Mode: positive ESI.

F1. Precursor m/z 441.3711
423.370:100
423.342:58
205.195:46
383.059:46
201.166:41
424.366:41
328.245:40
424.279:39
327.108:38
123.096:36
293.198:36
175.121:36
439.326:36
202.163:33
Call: Tentative composition C30H49O2+. Much of the strong signal is not assigned to this ion. Retention 452 s.

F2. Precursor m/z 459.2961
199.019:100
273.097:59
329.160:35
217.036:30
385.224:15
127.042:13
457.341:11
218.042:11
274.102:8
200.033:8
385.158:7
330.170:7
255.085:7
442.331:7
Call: Likely formula C24H42O8 ([M+H]+, ion C24H43O8+). Likely class: Carboxylic acids and derivatives. Retention 449 s.
Structure candidates for C24H42O8 [M+H]+, most likely first: tetrabutyl butane-1,2,3,4-tetracarboxylate, CCCCOC(=O)CC(C(=O)OCCCC)C(CC(=O)OCCCC)C(=O)OCCCC (0.40) | tetrakis(2-methylpropyl) butane-1,2,3,4-tetracarboxylate, CC(C)COC(=O)CC(C(=O)OCC(C)C)C(CC(=O)OCC(C)C)C(=O)OCC(C)C (0.10) | tetrabutan-2-yl butane-1,2,3,4-tetracarboxylate, CCC(C)OC(=O)CC(C(=O)OC(C)CC)C(CC(=O)OC(C)CC)C(=O)OC(C)CC (0.04) | tetrabutyl butane-1,2,2,4-tetracarboxylate, CCCCOC(=O)CCC(CC(=O)OCCCC)(C(=O)OCCCC)C(=O)OCCCC (0.04) | not listed (0.42)

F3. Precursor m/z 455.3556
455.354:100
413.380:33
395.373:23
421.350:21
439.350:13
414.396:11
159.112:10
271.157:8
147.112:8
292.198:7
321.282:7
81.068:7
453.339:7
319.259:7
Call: Tentative composition C30H47O3+. This scan alone may not settle the call. Retention 438 s.

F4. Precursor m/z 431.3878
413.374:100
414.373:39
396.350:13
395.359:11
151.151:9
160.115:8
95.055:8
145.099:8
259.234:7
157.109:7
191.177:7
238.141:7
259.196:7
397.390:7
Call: Tentative composition C29H51O2+. Retention 474 s.

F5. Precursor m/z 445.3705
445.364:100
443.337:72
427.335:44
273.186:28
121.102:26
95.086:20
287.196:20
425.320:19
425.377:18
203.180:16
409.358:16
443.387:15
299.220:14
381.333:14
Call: Tentative composition C29H49O3+. This scan alone may not settle the call. Much of the strong signal is not assigned to this ion. Retention 469 s.

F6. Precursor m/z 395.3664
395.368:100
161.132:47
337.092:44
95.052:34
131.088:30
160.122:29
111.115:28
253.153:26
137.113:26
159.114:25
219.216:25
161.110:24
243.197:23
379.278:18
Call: Tentative composition C29H47+. This scan alone may not settle the call. Much of the strong signal is not assigned to this ion. Retention 472 s.

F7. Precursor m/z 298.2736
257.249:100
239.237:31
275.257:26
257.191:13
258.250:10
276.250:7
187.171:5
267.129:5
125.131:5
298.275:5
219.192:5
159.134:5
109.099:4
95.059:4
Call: Composition C18H36NO2+; not identified further. This scan alone may not settle the call. Retention 459 s.

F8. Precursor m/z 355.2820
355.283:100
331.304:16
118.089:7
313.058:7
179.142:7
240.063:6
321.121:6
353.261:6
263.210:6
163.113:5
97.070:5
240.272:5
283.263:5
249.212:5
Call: Tentative composition C21H39O4+. This scan alone may not settle the call. Retention 443 s.

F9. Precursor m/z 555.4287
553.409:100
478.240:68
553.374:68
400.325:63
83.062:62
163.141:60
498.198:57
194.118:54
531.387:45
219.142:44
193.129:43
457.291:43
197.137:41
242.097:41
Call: Low-mass fragments fit 83.062 C4H7N2+. Retention 483 s.

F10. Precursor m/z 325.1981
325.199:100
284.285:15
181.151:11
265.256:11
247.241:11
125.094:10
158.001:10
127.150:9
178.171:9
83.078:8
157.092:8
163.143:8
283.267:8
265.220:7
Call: Low-mass fragments fit 163.143 C7H19N2O2+, 127.150 C9H19+. Retention 468 s.

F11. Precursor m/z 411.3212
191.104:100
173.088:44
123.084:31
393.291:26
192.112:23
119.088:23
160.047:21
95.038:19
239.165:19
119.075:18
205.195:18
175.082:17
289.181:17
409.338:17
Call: Tentative composition C28H43O2+. This scan alone may not settle the call. Much of the strong signal is not assigned to this ion. Retention 464 s.

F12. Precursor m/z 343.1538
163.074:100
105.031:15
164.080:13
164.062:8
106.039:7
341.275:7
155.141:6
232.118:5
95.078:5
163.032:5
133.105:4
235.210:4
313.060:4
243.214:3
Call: [M+H]+ of C20H22O5, probably Di(propylene glycol) dibenzoate, CC(COCC(C)OC(=O)c1ccccc1)OC(=O)c1ccccc1. This scan alone may not settle the call. Retention 449 s.
Structure candidates for C20H22O5 [M+H]+, most likely first: Di(propylene glycol) dibenzoate, CC(COCC(C)OC(=O)c1ccccc1)OC(=O)c1ccccc1 (0.74) | 2-(2-benzoyloxypropoxy)propyl benzoate, CC(COC(=O)c1ccccc1)OCC(C)OC(=O)c1ccccc1 (0.06) | not listed (0.20)

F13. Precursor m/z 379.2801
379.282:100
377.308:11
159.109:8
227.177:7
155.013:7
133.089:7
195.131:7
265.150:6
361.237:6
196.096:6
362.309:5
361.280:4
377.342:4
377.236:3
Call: Composition C21H40NaO4+; not identified further. This ion alone may not settle the call. Retention 441 s.

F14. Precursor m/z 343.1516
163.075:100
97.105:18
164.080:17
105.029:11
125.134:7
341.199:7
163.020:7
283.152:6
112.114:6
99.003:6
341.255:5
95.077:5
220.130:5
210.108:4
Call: [M+H]+ of C20H22O5, probably Di(propylene glycol) dibenzoate, CC(COCC(C)OC(=O)c1ccccc1)OC(=O)c1ccccc1. This scan alone may not settle the call. Retention 481 s.
Structure candidates for C20H22O5 [M+H]+, most likely first: Di(propylene glycol) dibenzoate, CC(COCC(C)OC(=O)c1ccccc1)OC(=O)c1ccccc1 (0.78) | 2-(2-benzoyloxypropoxy)propyl benzoate, CC(COC(=O)c1ccccc1)OCC(C)OC(=O)c1ccccc1 (0.03) | 3-(3-benzoyloxypropoxy)propyl benzoate, O=C(OCCCOCCCOC(=O)c1ccccc1)c1ccccc1 (0.03) | not listed (0.16)

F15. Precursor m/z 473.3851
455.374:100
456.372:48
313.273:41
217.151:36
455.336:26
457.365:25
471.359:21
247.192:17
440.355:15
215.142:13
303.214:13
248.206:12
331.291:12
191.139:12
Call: Mass differences fit H2O to 455.374. Composition C27H53O6+; not identified further. This scan alone may not settle the call. Much of the strong signal is not assigned to this ion. Retention 472 s.

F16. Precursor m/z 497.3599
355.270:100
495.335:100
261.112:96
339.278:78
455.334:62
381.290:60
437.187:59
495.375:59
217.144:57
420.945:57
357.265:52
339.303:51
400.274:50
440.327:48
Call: Tentative composition C32H49O4+. This ion alone may not settle the call. Much of the strong signal is not assigned to this ion. Retention 476 s.

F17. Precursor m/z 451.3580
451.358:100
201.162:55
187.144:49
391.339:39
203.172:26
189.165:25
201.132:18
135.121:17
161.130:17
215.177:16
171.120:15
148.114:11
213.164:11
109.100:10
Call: Mass differences fit C2H4O2 to 391.339. Tentative composition C31H47O2+. Retention 483 s.

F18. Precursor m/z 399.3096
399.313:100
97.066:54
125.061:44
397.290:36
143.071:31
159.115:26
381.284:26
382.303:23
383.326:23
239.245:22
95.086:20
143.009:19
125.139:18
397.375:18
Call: Tentative composition C23H43O5+. This scan alone may not settle the call. Retention 465 s.

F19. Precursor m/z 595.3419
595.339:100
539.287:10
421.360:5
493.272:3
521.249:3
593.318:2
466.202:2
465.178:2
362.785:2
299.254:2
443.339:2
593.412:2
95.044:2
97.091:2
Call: Tentative composition C30H52NaO10+. This ion alone may not settle the call. Retention 480 s.

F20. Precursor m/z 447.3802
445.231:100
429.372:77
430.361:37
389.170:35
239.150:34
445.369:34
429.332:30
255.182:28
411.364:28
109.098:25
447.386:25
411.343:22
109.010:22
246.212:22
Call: Mass differences fit H2O to 429.372. Tentative composition C29H51O3+. This scan alone may not settle the call. Much of the strong signal is not assigned to this ion. Retention 456 s.

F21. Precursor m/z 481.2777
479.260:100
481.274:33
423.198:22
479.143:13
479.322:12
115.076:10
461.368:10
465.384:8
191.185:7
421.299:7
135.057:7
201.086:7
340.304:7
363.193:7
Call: Tentative composition C24H42NaO8+. This ion alone may not settle the call. Retention 451 s.

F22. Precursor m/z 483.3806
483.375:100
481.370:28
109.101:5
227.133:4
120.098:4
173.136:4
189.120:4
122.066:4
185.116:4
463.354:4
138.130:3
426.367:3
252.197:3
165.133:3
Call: Tentative composition C30H52NaO3+. This ion alone may not settle the call. Retention 470 s.

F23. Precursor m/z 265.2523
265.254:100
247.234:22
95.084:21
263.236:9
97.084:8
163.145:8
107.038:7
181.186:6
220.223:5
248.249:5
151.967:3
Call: Composition C18H33O+; not identified further. This scan alone may not settle the call. Retention 466 s.

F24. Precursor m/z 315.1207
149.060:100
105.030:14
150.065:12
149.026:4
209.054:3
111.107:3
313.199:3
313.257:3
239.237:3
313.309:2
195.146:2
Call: [M+H]+ of C18H18O5, probably Diethylene glycol dibenzoate, O=C(OCCOCCOC(=O)c1ccccc1)c1ccccc1. This scan alone may not settle the call. Retention 456 s.
Structure candidates for C18H18O5 [M+H]+, most likely first: Diethylene glycol dibenzoate, O=C(OCCOCCOC(=O)c1ccccc1)c1ccccc1 (0.86) | not listed (0.14)

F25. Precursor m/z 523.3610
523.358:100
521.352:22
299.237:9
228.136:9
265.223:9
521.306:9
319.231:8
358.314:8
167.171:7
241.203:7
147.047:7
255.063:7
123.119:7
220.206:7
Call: Composition C28H52NaO7+; not identified further. This ion alone may not settle the call. Retention 468 s.

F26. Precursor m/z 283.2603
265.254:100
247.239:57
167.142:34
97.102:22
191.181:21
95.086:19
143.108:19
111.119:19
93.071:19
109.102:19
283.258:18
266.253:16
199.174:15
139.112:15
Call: Mass differences fit 2 H2O to 247.239. Tentative composition C18H35O2+. Retention 464 s.

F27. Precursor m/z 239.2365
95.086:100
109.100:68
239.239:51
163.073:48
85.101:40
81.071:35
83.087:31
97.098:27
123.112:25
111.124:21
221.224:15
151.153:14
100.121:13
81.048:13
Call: Low-mass fragments fit 85.101 C6H13+, 83.087 C6H11+, 81.071 C6H9+. Retention 457 s.

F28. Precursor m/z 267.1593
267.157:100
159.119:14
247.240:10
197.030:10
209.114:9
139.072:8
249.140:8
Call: Composition C15H23O4+; not identified further. This scan alone may not settle the call. Retention 443 s.

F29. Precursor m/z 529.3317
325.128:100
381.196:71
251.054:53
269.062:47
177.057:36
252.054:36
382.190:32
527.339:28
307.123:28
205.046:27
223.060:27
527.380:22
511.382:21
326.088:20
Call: Tentative composition C28H49O9+. This scan alone may not settle the call. Much of the strong signal is not assigned to this ion. Retention 461 s.

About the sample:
Sample origin: Homo sapiens
Acquired on: maXis
Preparation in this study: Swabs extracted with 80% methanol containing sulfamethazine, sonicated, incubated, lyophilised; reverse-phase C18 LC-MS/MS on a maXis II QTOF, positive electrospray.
Sample metadata: clinical group: deceased; extract: 80% methanol; method: reverse phase C18, positive ESI, maXis II; treatment: decomposition of donor body outdoors; material: skin swab
Data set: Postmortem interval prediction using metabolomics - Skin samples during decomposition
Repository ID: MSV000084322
